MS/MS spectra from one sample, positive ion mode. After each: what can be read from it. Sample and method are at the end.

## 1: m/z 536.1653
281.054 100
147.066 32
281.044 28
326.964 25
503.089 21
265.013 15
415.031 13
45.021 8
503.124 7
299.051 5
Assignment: Reads as siloxane background ion. RT 10 s.

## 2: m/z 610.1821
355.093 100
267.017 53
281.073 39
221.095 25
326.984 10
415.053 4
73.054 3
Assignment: Reads as siloxane background ion. A better scan would help confirm this. RT 7 s.

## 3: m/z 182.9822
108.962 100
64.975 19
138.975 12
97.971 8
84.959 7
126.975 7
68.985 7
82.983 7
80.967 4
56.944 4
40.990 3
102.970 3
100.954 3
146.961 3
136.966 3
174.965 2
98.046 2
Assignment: Reads as inorganic or metal-containing ion. RT 33 s.

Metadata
Acquired on: TripleTOF 5600
Run details: method: positive mode, TripleTOF 5600; run type: pooled QC
Study: Nitrogen deposition soil samples
Tags: untargeted soil metabolomics
